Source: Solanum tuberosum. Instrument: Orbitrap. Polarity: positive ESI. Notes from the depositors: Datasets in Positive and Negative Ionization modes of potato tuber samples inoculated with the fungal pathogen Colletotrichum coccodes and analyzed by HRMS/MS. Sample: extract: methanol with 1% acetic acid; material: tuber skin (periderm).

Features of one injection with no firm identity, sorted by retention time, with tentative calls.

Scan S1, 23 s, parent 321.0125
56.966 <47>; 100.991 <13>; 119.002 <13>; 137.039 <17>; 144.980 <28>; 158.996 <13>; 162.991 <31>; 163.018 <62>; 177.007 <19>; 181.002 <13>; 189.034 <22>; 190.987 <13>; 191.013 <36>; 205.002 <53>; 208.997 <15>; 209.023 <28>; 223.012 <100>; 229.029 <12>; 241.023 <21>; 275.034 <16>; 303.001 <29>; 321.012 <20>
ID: Probably not a sample metabolite as such: calcium adduct ion, CaC9H13O10+. (p = 0.59)

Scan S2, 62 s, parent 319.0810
121.028 <100> <C7H5O2+ (C9H10O5 lost)>; 163.039 <5> <C9H7O3+ (C7H8O4 lost)>; 165.018 <17> <C8H5O4+ (C8H10O3 lost)>; 210.990 <5>; 229.085 <6>; 241.049 <4> <C14H9O4+ (C2H6O3 lost)>; 242.057 <16> <C14H10O4+•>; 269.043 <5> <C15H9O5+ (CH6O2 lost)>; 273.028 <5>; 287.054 <12> <C15H11O6+ (CH4O lost)>; 301.070 <25> <C16H13O6+ (H2O lost)>
ID: Likely formula C16H14O7 ([M+H]+, ion C16H15O7+). (p = 0.90)

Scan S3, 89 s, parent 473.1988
69.034 <2> <C4H5O+>; 84.961 <4>; 85.029 <8> <C4H5O2+>; 86.032 <2>; 91.970 <4>; 95.877 <2>; 97.029 <2> <C5H5O2+>; 105.846 <2>; 147.044 <10> <C9H7O2+>; 148.047 <3>; 177.055 <5> <C10H9O3+>; 203.053 <6> <C6H12NaO6+>; 249.146 <9> <C13H22NaO3+>; 293.135 <3> <C14H22NaO5+ (C6H12O6 lost)>; 311.146 <29> <C14H24NaO6+ (C6H10O5 lost)>; 311.178 <2>; 392.091 <3>; 473.199 <100> <precursor>
ID: Ion formula probably C20H34NaO11+. (p = 0.76)

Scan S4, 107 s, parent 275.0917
107.050 <100> <C7H7O+ (C8H8O4 lost)>; 169.050 <16> <C8H9O4+ (C7H6O lost)>; 275.091 <5> <precursor>
ID: Likely phloretin, O=C(CCc1ccc(O)cc1)c1c(O)cc(O)cc1O or a close isomer (C15H14O5, [M+H]+). Likely class: Linear 1,3-diarylpropanoids. (p = 0.73).
Ranked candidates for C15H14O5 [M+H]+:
0.42 phloretin, O=C(CCc1ccc(O)cc1)c1c(O)cc(O)cc1O
0.58 none of these

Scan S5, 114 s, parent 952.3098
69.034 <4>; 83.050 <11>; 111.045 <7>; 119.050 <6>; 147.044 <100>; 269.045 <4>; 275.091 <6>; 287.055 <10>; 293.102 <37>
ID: Fragments with one fitting formula: 111.045 C6H7O2+, 83.050 C5H7O+.

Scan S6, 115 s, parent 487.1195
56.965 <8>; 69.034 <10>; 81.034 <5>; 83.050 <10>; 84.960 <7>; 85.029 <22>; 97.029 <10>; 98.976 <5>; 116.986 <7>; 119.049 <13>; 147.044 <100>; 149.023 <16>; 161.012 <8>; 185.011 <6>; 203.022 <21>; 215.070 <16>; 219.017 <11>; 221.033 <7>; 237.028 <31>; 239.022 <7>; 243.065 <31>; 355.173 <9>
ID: Fragments with one fitting formula: 97.029 C5H5O2+, 85.029 C4H5O2+, 83.050 C5H7O+, 81.034 C5H5O+, 69.034 C4H5O+. Formula candidates: C19H23N2O13+ (85% of fragment height).

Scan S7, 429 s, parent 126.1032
55.055 <2> <C4H7+ (C2H5N3 lost)>; 56.050 <4> <C3H6N+ (C3H6N2 lost)>; 58.066 <10>; 59.061 <35>; 68.050 <40> <C4H6N+ (C2H6N2 lost)>; 70.066 <8> <C4H8N+ (C2H4N2 lost)>; 80.050 <3> <C5H6N+ (CH6N2 lost)>; 81.034 <2>; 81.046 <6> <C4H5N2+ (C2H7N lost)>; 82.066 <8> <C5H8N+ (CH4N2 lost)>; 83.061 <7> <C4H7N2+ (C2H5N lost)>; 83.087 <4>; 84.056 <3> <C3H6N3+ (C3H6 lost)>; 84.082 <6> <C5H10N+ (CH2N2 lost)>; 85.077 <30> <C4H9N2+ (C2H3N lost)>; 86.085 <9>; 96.082 <2>; 98.072 <4> <C4H8N3+ (C2H4 lost)>; 99.092 <4> <C5H11N2+ (HCN lost)>; 108.045 <4>; 109.077 <27> <C6H9N2+ (NH3 lost)>; 126.103 <100> <precursor>
ID: Ion formula probably C6H12N3+. A better scan would help confirm this. (p = 0.75)

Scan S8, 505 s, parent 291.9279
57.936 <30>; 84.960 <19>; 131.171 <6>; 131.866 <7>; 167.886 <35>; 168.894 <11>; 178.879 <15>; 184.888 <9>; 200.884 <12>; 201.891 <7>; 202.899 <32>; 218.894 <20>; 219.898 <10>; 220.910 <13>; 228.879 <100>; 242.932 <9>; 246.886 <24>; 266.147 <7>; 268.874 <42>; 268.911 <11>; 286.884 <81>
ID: Reads as inorganic or metal-containing ion. (p = 0.65)
